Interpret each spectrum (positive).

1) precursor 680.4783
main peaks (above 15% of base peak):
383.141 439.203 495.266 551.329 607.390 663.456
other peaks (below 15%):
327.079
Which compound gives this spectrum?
[M+NH4]+ of C42H63O4P, probably Tris(2,4-di-tert-butylphenyl)phosphate, CC(C)(C)c1ccc(OP(=O)(Oc2ccc(C(C)(C)C)cc2C(C)(C)C)Oc2ccc(C(C)(C)C)cc2C(C)(C)C)c(C(C)(C)C)c1. Class: Organic phosphoric acids and derivatives. (p = 0.84). RT 11.7 min.
Chance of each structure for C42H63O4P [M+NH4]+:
Tris(2,4-di-tert-butylphenyl)phosphate, CC(C)(C)c1ccc(OP(=O)(Oc2ccc(C(C)(C)C)cc2C(C)(C)C)Oc2ccc(C(C)(C)C)cc2C(C)(C)C)c(C(C)(C)C)c1 (0.84)
not listed (0.16)
Annotated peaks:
327.079 C18H16O4P+
383.141 C22H24O4P+
439.203 C26H32O4P+
495.266 C30H40O4P+ (C12H27N lost)
551.329 C34H48O4P+ (C8H19N lost)
607.390 C38H56O4P+ (C4H11N lost)

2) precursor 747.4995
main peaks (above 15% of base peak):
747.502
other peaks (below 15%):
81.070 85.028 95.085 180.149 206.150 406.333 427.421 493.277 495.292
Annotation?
Fragments with one fitting formula: 95.085 C7H11+, 85.028 C4H5O2+, 81.070 C6H9+. Formula: undetermined. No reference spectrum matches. RT 10.0 min.

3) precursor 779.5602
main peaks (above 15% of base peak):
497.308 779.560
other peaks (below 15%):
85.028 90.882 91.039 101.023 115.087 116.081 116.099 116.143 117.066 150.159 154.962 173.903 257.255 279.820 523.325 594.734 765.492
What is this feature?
Fragments with one fitting formula: 117.066 C4H9N2O2+, 116.143 C7H18N+, 115.087 C5H11N2O+, 101.023 C4H5O3+, 91.039 C3H7O3+, 85.028 C4H5O2+. Formula: undetermined. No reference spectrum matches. RT 11.8 min.

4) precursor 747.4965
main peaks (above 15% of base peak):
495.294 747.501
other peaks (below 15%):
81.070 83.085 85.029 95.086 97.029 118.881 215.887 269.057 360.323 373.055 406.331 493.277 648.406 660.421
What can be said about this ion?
Fragments with one fitting formula: 97.029 C5H5O2+, 95.086 C7H11+, 85.029 C4H5O2+, 81.070 C6H9+. Formula: undetermined. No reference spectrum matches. RT 10.0 min.

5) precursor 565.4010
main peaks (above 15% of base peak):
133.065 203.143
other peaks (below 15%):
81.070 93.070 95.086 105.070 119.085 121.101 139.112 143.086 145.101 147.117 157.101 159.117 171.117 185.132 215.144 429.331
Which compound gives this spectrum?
[M+H]+ of C40H52O2, probably Canthaxanthin (Euglenanone), CC(C=CC=C(C)C=CC1=C(C)C(=O)CCC1(C)C)=CC=CC=C(C)C=CC=C(C)C=CC1=C(C)C(=O)CCC1(C)C. (p = 0.71). RT 10.1 min.
Chance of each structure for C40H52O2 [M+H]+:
Canthaxanthin (Euglenanone), CC(C=CC=C(C)C=CC1=C(C)C(=O)CCC1(C)C)=CC=CC=C(C)C=CC=C(C)C=CC1=C(C)C(=O)CCC1(C)C (0.71)
CC(C=CC=C(C)C=CC1=CC(=O)C(C)CC1(C)C)=CC=CC=C(C)C=CC=C(C)C=CC1=C(C)C(=O)CCC1(C)C (0.05)
CC(C=CC=C(C)C=CC1=C(C)C(=O)CCC1(C)C)=CC=CC=C(C)C=CC=C(C)C=CC1C=C(C)C(=O)CC1(C)C (0.03)
not listed (0.21)
Annotated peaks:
81.070 C6H9+
93.070 C7H9+
95.086 C7H11+
105.070 C8H9+
119.085 C9H11+
121.101 C9H13+
133.065 C9H9O+
139.112 C9H15O+
143.086 C11H11+
145.101 C11H13+
147.117 C11H15+
157.101 C12H13+
159.117 C12H15+
171.117 C13H15+
185.132 C14H17+
203.143 C14H19O+

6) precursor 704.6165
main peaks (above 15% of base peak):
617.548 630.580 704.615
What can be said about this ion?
Formula candidates: C44H82NO5+ (67% of fragment height). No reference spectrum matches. RT 11.4 min.

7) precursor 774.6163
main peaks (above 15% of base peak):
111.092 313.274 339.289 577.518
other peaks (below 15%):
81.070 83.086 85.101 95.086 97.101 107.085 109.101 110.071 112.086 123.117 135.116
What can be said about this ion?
Fragments with one fitting formula: 135.116 C10H15+, 123.117 C9H15+, 111.092 C6H11N2+, 110.071 C5H8N3+, 109.101 C8H13+, 97.101 C7H13+, 95.086 C7H11+, 85.101 C6H13+, 83.086 C6H11+, 81.070 C6H9+. Formula: undetermined. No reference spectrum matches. RT 11.8 min.

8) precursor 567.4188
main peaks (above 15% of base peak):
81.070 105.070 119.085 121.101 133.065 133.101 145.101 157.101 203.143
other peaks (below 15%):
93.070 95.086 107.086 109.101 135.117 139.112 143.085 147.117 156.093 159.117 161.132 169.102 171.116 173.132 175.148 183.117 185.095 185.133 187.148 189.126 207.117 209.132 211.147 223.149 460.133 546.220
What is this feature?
Tentatively 4'-hydroxyechinenone, CC(C=CC=C(C)C=CC1=C(C)C(=O)CCC1(C)C)=CC=CC=C(C)C=CC=C(C)C=CC1=C(C)C(O)CCC1(C)C or a related isomer (C40H54O2, [M+H]+). (p = 0.51). RT 9.8 min.
Chance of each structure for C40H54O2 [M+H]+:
3'-Hydroxyechinenone, CC(C=CC=C(C)C=CC1=C(C)CC(O)CC1(C)C)=CC=CC=C(C)C=CC=C(C)C=CC1=C(C)C(=O)CCC1(C)C (0.17)
4'-hydroxyechinenone, CC(C=CC=C(C)C=CC1=C(C)C(=O)CCC1(C)C)=CC=CC=C(C)C=CC=C(C)C=CC1=C(C)C(O)CCC1(C)C (0.10)
CC(C=CC=C(C)C=CC1=C(C)C(=O)CCC1(C)C)=CC=CC=C(C)C=CC=C(C)C=CC1=C(C)CCC(O)C1(C)C (0.04)
not listed (0.69)
Annotated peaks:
81.070 C6H9+
93.070 C7H9+
95.086 C7H11+
105.070 C8H9+
107.086 C8H11+
109.101 C8H13+
119.085 C9H11+
121.101 C9H13+
133.065 C9H9O+
133.101 C10H13+
135.117 C10H15+
139.112 C9H15O+
143.085 C11H11+
145.101 C11H13+
147.117 C11H15+
157.101 C12H13+
159.117 C12H15+
161.132 C12H17+
169.102 C13H13+
173.132 C13H17+
175.148 C13H19+
183.117 C14H15+
185.095 C13H13O+
185.133 C14H17+
187.148 C14H19+
189.126 C13H17O+
203.143 C14H19O+
207.117 C16H15+
209.132 C16H17+
211.147 C16H19+
223.149 C17H19+

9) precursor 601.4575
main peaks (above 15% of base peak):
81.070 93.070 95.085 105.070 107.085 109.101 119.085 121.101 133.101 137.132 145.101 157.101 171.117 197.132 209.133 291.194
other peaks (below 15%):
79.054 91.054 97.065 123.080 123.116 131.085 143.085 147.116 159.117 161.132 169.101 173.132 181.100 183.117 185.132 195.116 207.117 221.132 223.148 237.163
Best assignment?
Fragments with one fitting formula: 173.132 C13H17+, 171.117 C13H15+, 169.101 C13H13+, 161.132 C12H17+, 159.117 C12H15+, 157.101 C12H13+, 147.116 C11H15+, 145.101 C11H13+, 143.085 C11H11+, 137.132 C10H17+, 133.101 C10H13+, 131.085 C10H11+, 123.116 C9H15+, 123.080 C8H11O+, 121.101 C9H13+, 119.085 C9H11+, 109.101 C8H13+, 107.085 C8H11+, 105.070 C8H9+, 97.065 C6H9O+, 95.085 C7H11+, 93.070 C7H9+, 91.054 C7H7+, 81.070 C6H9+, 79.054 C6H7+. Formula: undetermined. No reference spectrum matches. RT 10.0 min.

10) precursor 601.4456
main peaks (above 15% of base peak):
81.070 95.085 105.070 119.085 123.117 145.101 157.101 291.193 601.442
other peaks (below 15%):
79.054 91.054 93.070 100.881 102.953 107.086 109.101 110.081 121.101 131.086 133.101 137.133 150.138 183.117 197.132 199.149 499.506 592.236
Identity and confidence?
Ion formula probably C35H62NaO6+. RT 10.0 min.
Annotated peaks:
79.054 C6H7+
81.070 C6H9+
91.054 C7H7+
93.070 C7H9+
95.085 C7H11+
105.070 C8H9+
107.086 C8H11+
109.101 C8H13+
119.085 C9H11+
121.101 C9H13+
123.117 C9H15+
131.086 C10H11+
133.101 C10H13+
137.133 C10H17+
145.101 C11H13+
157.101 C12H13+
183.117 C14H15+
197.132 C15H17+
199.149 C15H19+
291.193 C16H28NaO3+
601.442 C35H62NaO6+ (precursor)

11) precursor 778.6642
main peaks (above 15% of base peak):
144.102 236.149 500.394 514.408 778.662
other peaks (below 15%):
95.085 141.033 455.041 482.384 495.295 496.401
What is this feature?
Fragments with one fitting formula: 144.102 C7H14NO2+, 95.085 C7H11+. Formula: undetermined. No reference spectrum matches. RT 11.1 min.

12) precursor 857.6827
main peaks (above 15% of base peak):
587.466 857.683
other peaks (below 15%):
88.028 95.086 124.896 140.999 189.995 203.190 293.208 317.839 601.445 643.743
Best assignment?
Ion formula probably C51H94NaO8+. RT 10.1 min.
Annotated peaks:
95.086 C7H11+
293.208 C16H30NaO3+
601.445 C35H62NaO6+
857.683 C51H94NaO8+ (precursor)

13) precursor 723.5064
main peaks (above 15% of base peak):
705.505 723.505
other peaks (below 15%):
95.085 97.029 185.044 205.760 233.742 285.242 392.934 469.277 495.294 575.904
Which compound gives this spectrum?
Fragments with one fitting formula: 97.029 C5H5O2+, 95.085 C7H11+. Formula: undetermined. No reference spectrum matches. RT 10.5 min.

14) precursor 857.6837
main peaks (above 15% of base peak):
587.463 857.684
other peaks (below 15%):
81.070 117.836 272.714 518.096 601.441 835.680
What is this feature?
Composition C51H94NaO8+; not identified further. A better scan would help confirm this. RT 9.8 min.

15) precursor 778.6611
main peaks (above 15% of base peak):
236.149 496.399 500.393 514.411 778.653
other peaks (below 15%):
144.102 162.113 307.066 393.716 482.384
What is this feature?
Fragments with one fitting formula: 162.113 C7H16NO3+, 144.102 C7H14NO2+. Formula: undetermined. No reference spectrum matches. RT 10.7 min.

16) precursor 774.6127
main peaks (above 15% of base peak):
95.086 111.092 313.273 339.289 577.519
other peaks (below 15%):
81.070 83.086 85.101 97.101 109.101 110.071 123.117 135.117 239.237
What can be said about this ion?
Fragments with one fitting formula: 135.117 C10H15+, 123.117 C9H15+, 111.092 C6H11N2+, 110.071 C5H8N3+, 109.101 C8H13+, 97.101 C7H13+, 95.086 C7H11+, 85.101 C6H13+, 83.086 C6H11+, 81.070 C6H9+. Formula: undetermined. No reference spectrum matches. RT 11.9 min.

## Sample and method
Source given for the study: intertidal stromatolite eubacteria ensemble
Acquired on: Q Exactive
Preparation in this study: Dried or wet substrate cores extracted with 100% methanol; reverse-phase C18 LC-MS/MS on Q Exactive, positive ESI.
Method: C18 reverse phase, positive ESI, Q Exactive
Extract: methanol (100%)
Material: stromatolite substrate core
Setting: Middle of pool
Time: day 2
Core depth: top
Data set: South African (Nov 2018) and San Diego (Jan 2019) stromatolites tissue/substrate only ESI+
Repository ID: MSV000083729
